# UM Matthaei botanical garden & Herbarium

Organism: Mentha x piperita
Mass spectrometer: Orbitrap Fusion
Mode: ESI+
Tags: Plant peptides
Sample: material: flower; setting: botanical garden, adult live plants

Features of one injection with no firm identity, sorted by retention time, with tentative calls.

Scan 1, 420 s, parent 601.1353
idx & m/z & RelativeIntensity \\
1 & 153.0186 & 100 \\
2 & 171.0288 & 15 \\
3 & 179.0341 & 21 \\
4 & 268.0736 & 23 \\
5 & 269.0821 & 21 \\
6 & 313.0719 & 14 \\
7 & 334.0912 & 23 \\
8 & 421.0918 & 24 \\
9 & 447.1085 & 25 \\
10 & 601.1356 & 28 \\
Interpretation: C32H25O12+; most likely C32H24O12 as [M+H]+. No structure assigned. Estimated probability 0.90.
Assigned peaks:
- 153.0186 = C7H5O4+
- 171.0288 = C7H7O5+
- 179.0341 = C9H7O4+
- 268.0736 = C16H12O4+•
- 269.0821 = C16H13O4+
- 313.0719 = C17H13O6+
- 421.0918 = C23H17O8+
- 447.1085 = C25H19O8+
- 601.1356 = C32H25O12+ precursor

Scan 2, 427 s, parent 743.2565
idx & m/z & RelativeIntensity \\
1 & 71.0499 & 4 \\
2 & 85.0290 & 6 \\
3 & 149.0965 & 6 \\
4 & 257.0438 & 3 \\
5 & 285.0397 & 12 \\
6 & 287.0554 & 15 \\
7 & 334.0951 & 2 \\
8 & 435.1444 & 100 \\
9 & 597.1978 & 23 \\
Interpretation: Losses from the precursor: C6H10O4 to 597.1978. Candidate ion formulas, none certain: C37H43O16+ (96% of fragment height). The first would be C37H42O16 as [M+H]+. If C37H43O16+: main product ions: 597.1978 C31H33O12+, 435.1444 C25H23O7+, 287.0554 C15H11O6+, 285.0397 C15H9O6+, 149.0965 C10H13O+, 85.0290 C4H5O2+, 71.0499 C4H7O+.

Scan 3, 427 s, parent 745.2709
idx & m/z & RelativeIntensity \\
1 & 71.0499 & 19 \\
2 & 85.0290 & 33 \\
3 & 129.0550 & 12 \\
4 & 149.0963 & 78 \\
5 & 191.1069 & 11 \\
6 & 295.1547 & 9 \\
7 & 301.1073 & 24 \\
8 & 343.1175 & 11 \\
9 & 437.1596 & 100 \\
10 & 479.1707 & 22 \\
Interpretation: C37H45O16+; most likely C37H44O16 as [M+H]+. No structure assigned. Estimated probability 0.85.
Assigned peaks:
- 71.0499 = C4H7O+
- 85.0290 = C4H5O2+
- 129.0550 = C6H9O3+
- 149.0963 = C10H13O+
- 191.1069 = C12H15O2+
- 295.1547 = C16H23O5+
- 301.1073 = C17H17O5+
- 343.1175 = C19H19O6+
- 437.1596 = C25H25O7+
- 479.1707 = C27H27O8+

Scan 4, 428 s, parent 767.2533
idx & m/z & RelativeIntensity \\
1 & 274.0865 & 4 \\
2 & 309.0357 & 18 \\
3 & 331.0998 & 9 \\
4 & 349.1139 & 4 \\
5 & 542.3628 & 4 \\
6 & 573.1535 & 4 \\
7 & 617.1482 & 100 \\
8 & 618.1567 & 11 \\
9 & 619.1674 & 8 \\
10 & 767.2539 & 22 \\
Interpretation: Ion formula probably C37H44NaO16+. Estimated probability 0.65.
Assigned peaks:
- 331.0998 = C12H20NaO9+
- 617.1482 = C27H30NaO15+
- 767.2539 = C37H44NaO16+ precursor

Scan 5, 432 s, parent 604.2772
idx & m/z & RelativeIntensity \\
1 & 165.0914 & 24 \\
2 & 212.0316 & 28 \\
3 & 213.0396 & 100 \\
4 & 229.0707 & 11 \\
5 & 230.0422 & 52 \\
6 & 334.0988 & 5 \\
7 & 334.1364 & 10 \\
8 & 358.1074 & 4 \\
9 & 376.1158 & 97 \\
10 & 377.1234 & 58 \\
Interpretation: Candidate ion formulas, none certain: C31H42NO11+ (83% of fragment height).

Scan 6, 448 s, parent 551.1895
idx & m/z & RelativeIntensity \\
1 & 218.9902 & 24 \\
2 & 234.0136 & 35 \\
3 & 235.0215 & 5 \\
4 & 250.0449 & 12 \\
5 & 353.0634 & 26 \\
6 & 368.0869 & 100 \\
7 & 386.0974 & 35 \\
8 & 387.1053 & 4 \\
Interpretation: C28H32NaO10+; most likely C28H32O10 as [M+Na]+. No structure assigned. Estimated probability 0.86.
Assigned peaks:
- 234.0136 = C9H7NaO6+•
- 235.0215 = C9H8NaO6+
- 250.0449 = C10H11NaO6+•
- 353.0634 = C17H14NaO7+
- 368.0869 = C18H17NaO7+•
- 386.0974 = C18H19NaO8+•
- 387.1053 = C18H20NaO8+

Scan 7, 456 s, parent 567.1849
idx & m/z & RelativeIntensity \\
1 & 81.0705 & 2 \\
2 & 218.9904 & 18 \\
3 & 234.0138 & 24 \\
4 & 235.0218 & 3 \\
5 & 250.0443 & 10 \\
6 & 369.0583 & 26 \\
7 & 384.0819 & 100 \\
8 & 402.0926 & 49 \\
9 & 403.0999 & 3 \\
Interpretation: Candidate ion formulas, none certain: C28H32NaO11+ (90% of fragment height); C23H36O14P+ (95% of fragment height).

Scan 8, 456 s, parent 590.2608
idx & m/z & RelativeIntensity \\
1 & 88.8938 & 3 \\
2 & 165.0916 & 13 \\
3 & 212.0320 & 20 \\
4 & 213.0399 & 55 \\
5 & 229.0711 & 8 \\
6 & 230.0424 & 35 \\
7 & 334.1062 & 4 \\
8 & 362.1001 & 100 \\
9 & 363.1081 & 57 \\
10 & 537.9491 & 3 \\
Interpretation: Candidate ion formulas, none certain: C30H40NO11+ (90% of fragment height).

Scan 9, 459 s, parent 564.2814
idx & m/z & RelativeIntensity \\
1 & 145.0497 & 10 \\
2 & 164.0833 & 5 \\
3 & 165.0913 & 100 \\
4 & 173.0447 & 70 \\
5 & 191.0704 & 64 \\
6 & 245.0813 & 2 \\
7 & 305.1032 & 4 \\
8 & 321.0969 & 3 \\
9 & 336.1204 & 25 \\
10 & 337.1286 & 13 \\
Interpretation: Candidate ion formulas, none certain: C29H42NO10+ (95% of fragment height). If C29H42NO10+: assigned ions: 337.1286 C17H21O7+, 191.0704 C11H11O3+, 173.0447 C7H9O5+, 165.0913 C10H13O2+, 145.0497 C6H9O4+.

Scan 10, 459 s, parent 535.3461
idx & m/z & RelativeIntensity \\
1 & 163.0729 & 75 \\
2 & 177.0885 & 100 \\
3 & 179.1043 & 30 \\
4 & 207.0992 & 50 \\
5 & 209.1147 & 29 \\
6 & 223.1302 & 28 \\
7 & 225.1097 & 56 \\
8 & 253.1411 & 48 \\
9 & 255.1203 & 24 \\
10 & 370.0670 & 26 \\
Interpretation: Candidate ion formulas, none certain: C25H52NaO10+ (85% of fragment height).

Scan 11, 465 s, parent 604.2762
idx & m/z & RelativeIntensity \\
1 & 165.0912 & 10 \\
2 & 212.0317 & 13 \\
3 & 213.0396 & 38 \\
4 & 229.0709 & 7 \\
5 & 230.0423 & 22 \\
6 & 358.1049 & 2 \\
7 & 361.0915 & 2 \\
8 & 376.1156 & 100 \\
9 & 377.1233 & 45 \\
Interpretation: Candidate ion formulas, none certain: C31H42NO11+ (100% of fragment height).

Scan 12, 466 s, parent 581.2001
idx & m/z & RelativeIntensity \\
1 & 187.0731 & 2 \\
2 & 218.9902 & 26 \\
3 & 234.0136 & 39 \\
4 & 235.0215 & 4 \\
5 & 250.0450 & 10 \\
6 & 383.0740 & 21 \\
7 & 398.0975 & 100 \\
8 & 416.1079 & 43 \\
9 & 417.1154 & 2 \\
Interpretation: Candidate ion formulas, none certain: C29H34NaO11+ (100% of fragment height). The first would be C29H34O11 as [M+Na]+.

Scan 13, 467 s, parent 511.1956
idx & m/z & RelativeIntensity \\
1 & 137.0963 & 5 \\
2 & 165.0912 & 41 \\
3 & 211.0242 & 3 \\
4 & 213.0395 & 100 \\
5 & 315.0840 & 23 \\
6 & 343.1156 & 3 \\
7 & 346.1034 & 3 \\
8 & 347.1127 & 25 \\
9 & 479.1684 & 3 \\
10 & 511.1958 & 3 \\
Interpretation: Candidate ion formulas, none certain: C26H32NaO9+ (100% of fragment height).

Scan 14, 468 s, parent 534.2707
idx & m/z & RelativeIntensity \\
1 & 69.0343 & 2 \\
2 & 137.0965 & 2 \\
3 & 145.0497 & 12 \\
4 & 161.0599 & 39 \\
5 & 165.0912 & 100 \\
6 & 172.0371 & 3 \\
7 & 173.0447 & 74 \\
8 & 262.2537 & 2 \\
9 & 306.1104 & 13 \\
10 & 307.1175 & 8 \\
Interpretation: Candidate ion formulas, none certain: C28H40NO9+ (89% of fragment height). If C28H40NO9+: fragments: 307.1175 C16H19O6+, 173.0447 C7H9O5+, 165.0912 C10H13O2+, 161.0599 C10H9O2+, 145.0497 C6H9O4+.

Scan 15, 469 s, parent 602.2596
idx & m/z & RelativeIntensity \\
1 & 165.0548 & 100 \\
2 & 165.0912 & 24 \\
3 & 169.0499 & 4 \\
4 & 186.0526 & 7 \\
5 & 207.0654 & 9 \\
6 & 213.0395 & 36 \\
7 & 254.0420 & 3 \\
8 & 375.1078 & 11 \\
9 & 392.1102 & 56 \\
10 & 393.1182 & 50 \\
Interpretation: Candidate ion formulas, none certain: C31H40NO11+ (96% of fragment height). If C31H40NO11+: peaks explained: 393.1182 C19H21O9+, 375.1078 C19H19O8+, 213.0395 C9H9O6+, 207.0654 C11H11O4+, 165.0912 C10H13O2+, 165.0548 C9H9O3+.
